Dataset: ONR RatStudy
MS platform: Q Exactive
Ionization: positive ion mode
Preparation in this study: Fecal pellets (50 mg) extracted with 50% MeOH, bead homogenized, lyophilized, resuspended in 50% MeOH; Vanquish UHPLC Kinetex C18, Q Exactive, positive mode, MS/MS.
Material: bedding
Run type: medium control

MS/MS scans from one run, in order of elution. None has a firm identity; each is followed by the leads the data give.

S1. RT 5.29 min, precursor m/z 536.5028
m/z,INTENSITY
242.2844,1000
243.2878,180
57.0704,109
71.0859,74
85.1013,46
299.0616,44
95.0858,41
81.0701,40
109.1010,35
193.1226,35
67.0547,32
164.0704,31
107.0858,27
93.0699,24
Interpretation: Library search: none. Candidate ion formulas, none certain: C34H66NO3+ 0.58. The first would be C34H65NO3 as [M+H]+. Under C34H66NO3+: fragments: 242.2844 C16H36N+, 95.0858 C7H11+, 85.1013 C6H13+, 81.0701 C6H9+, 71.0859 C5H11+, 57.0704 C4H9+.

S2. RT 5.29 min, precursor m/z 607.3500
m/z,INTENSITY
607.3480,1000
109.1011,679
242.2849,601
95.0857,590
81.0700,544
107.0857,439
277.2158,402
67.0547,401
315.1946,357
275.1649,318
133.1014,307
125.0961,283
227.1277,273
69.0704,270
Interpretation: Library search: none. No confident formula. By mass alone: 109.1011 C8H13+, 107.0857 C8H11+, 95.0857 C7H11+, 81.0700 C6H9+, 67.0547 C5H7+.

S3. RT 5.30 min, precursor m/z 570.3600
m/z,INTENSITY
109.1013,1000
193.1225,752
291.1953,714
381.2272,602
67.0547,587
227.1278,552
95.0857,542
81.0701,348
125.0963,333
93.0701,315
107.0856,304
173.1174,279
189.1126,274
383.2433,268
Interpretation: Ion formula probably C28H53NNaO9+. This ion alone may not settle the call. Estimated probability 0.61.

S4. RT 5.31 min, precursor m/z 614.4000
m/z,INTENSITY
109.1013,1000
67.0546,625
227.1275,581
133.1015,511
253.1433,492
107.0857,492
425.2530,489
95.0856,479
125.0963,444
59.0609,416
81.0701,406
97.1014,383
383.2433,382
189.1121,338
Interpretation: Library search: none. No confident formula. By mass alone: 133.1015 C10H13+, 109.1013 C8H13+, 107.0857 C8H11+, 95.0856 C7H11+, 67.0546 C5H7+.

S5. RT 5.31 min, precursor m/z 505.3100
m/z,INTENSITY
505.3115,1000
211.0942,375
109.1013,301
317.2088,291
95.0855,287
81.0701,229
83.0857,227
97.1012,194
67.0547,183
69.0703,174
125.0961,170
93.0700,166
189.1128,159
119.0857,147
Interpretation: Ion C27H46NaO7+, likely [M+Na]+ of C27H46O7; structure open. Estimated probability 0.73.

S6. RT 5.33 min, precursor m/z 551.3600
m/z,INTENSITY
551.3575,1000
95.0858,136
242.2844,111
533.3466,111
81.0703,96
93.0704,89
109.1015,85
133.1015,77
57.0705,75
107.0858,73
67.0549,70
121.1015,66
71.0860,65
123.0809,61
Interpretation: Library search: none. Candidate ion formulas, none certain: C32H47N4O4+ 0.26. By mass alone: 133.1015 C10H13+, 109.1015 C8H13+, 95.0858 C7H11+, 93.0704 C7H9+, 81.0703 C6H9+.

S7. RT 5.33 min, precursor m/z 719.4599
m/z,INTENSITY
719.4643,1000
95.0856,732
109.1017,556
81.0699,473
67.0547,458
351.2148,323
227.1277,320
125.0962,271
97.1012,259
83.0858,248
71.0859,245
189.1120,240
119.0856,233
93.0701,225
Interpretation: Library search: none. No confident formula. By mass alone: 109.1017 C8H13+, 97.1012 C7H13+, 95.0856 C7H11+, 81.0699 C6H9+, 67.0547 C5H7+.

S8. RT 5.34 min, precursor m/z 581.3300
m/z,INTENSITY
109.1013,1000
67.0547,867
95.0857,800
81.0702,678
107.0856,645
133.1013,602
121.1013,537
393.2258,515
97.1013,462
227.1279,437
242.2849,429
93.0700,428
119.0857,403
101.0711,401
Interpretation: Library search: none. No confident formula. By mass alone: 109.1013 C8H13+, 107.0856 C8H11+, 95.0857 C7H11+, 81.0702 C6H9+, 67.0547 C5H7+.

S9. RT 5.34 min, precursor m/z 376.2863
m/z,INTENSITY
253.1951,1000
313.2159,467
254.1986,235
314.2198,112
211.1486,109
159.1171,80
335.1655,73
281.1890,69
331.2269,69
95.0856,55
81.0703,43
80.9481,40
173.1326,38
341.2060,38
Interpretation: Fragment formulas: 331.2269 C21H31O3+, 313.2159 C21H29O2+, 281.1890 C20H25O+, 159.1171 C12H15+. Ion C23H38NO3+, likely [M+NH4]+ of C23H34O3; structure open. Much of the strong signal is not assigned to this ion.

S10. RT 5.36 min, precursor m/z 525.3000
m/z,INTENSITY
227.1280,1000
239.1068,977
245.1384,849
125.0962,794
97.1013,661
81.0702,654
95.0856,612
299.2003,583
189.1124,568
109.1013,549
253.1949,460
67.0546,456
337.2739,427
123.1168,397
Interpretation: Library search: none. Candidate ion formulas, none certain: C27H45N2O6S+ 0.65; C28H46O7P+ 0.09. The first would be C27H44N2O6S as [M+H]+. By mass alone: 109.1013 C8H13+, 97.1013 C7H13+, 95.0856 C7H11+, 81.0702 C6H9+, 67.0546 C5H7+.

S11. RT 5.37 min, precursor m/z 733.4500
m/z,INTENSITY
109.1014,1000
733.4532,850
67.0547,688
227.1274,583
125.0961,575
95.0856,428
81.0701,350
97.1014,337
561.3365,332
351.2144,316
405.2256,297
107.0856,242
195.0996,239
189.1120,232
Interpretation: Peaks explained: 109.1014 C8H13+, 67.0547 C5H7+. Ion formula probably C39H66NaO11+. Estimated probability 0.53.

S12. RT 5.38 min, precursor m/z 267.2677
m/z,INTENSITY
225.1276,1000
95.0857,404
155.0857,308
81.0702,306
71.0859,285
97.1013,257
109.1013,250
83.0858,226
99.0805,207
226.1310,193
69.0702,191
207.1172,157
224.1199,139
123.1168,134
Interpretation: Ion formula probably C18H35O+. A better scan would help confirm this. Estimated probability 0.86.

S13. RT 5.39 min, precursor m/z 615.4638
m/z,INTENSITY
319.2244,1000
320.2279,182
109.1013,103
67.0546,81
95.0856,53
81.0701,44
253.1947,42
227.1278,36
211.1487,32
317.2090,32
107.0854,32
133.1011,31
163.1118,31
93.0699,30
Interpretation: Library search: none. No confident formula. By mass alone: 109.1013 C8H13+, 95.0856 C7H11+, 67.0546 C5H7+.

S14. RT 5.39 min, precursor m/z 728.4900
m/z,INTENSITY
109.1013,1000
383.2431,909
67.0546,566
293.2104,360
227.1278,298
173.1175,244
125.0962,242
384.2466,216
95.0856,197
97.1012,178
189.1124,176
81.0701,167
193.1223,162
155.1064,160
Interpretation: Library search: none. Candidate ion formulas, none certain: C46H66NO6+ 0.09. By mass alone: 109.1013 C8H13+, 97.1012 C7H13+, 95.0856 C7H11+, 81.0701 C6H9+, 67.0546 C5H7+.

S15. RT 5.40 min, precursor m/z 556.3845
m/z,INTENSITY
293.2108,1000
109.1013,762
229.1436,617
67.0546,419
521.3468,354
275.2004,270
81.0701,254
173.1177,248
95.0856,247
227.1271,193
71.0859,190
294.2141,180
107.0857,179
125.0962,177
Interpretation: Main product ions: 293.2108 C18H29O3+, 229.1436 C12H21O4+, 109.1013 C8H13+. Ion C30H54NO8+, likely [M+NH4]+ of C30H50O8; structure open. Estimated probability 0.75.

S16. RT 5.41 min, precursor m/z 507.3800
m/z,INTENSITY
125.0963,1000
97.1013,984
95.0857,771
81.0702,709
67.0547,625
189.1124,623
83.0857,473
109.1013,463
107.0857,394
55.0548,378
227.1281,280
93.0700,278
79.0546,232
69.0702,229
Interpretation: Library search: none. Candidate ion formulas, none certain: C29H51N2O5+ 0.40; C27H56O6P+ 0.27. By mass alone: 97.1013 C7H13+, 95.0857 C7H11+, 83.0857 C6H11+, 81.0702 C6H9+, 67.0547 C5H7+.

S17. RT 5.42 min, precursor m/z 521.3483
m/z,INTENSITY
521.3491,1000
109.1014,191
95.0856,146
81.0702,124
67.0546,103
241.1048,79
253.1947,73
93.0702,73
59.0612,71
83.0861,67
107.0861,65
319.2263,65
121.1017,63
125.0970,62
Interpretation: Main product ions: 253.1947 C19H25+, 109.1014 C8H13+, 95.0856 C7H11+, 93.0702 C7H9+, 81.0702 C6H9+, 67.0546 C5H7+. Ion formula probably C30H49O7+. Estimated probability 0.59.

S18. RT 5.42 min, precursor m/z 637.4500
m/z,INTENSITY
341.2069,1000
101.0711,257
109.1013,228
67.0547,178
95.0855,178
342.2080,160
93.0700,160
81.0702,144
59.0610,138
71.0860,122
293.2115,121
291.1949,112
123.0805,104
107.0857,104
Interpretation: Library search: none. No confident formula. By mass alone: 109.1013 C8H13+, 101.0711 C4H9N2O+, 95.0855 C7H11+, 93.0700 C7H9+, 67.0547 C5H7+.

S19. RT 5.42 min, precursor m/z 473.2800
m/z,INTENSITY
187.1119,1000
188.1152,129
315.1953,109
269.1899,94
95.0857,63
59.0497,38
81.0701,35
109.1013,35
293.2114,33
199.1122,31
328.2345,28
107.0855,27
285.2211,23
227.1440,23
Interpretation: Fragment formulas: 315.1953 C20H27O3+, 187.1119 C13H15O+. Ion formula probably C30H37N2O3+. Estimated probability 0.80.

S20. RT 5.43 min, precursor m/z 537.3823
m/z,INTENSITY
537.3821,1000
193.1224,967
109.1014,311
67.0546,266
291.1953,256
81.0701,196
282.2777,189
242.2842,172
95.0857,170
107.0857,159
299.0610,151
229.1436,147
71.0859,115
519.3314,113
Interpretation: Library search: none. No confident formula. By mass alone: 109.1014 C8H13+, 107.0857 C8H11+, 95.0857 C7H11+, 81.0701 C6H9+, 67.0546 C5H7+.

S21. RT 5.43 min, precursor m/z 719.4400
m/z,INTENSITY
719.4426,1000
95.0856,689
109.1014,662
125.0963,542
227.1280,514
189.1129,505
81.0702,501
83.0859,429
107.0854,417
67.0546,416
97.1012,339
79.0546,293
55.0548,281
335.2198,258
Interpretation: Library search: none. No confident formula. By mass alone: 109.1014 C8H13+, 107.0854 C8H11+, 95.0856 C7H11+, 83.0859 C6H11+, 81.0702 C6H9+.

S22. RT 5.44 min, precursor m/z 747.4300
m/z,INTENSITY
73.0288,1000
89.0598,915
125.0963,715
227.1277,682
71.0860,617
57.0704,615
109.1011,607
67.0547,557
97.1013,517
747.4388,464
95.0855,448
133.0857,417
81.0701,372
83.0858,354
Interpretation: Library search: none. Candidate ion formulas, none certain: C41H63O12+ 0.22. By mass alone: 109.1011 C8H13+, 89.0598 C4H9O2+, 73.0288 C3H5O2+, 71.0860 C5H11+, 57.0704 C4H9+. Often a marker: 89.0598 (polyethylene glycol unit); isomers are possible.

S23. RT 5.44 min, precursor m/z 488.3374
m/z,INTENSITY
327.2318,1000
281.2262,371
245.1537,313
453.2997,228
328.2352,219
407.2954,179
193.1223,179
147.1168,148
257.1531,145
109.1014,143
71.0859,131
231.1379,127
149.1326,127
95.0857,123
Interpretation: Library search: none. Candidate ion formulas, none certain: C29H46NO5+ 0.68. Under C29H46NO5+: fragments: 327.2318 C22H31O2+, 281.2262 C21H29+. Mass differences fit H2O + NH3 to 453.2997.

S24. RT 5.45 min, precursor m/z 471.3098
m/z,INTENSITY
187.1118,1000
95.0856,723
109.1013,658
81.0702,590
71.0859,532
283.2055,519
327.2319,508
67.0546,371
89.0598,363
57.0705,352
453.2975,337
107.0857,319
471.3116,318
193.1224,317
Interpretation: Peaks explained: 187.1118 C13H15O+, 109.1013 C8H13+, 95.0856 C7H11+, 81.0702 C6H9+. Ion formula probably C29H43O5+. Estimated probability 0.64.

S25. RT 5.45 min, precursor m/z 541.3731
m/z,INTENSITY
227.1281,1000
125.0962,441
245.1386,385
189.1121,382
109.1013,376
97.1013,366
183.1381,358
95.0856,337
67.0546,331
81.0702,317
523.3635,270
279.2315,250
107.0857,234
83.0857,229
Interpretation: Assigned ions: 245.1386 C12H21O5+, 227.1281 C12H19O4+, 189.1121 C9H17O4+, 125.0962 C8H13O+, 109.1013 C8H13+, 97.1013 C7H13+. Ion formula probably C30H53O8+. Estimated probability 0.56.

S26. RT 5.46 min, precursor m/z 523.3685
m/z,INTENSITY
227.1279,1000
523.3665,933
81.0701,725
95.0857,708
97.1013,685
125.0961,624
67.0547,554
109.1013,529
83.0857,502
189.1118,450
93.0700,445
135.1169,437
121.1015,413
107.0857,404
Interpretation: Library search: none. No confident formula. By mass alone: 109.1013 C8H13+, 97.1013 C7H13+, 95.0857 C7H11+, 81.0701 C6H9+, 67.0547 C5H7+.

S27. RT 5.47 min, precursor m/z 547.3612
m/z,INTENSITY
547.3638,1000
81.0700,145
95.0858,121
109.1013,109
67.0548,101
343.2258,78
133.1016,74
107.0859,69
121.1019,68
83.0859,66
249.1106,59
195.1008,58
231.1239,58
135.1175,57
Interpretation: Ion C30H52NaO7+, likely [M+Na]+ of C30H52O7; structure open. A better scan would help confirm this. Estimated probability 0.84.

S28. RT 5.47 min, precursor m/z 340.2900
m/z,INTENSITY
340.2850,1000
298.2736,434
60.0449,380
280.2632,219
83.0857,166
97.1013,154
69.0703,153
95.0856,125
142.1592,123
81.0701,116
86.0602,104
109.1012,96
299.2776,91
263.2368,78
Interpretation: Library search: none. No confident formula. By mass alone: 97.1013 C7H13+, 95.0856 C7H11+, 83.0857 C6H11+, 69.0703 C5H9+, 60.0449 C2H6NO+.

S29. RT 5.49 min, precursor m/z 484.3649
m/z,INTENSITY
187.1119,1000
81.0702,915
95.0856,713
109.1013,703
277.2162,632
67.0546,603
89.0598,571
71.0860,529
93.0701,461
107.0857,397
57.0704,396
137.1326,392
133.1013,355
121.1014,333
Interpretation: Ion formula probably C27H50NO6+. This spectrum alone may not be enough to confirm it. Estimated probability 0.55.
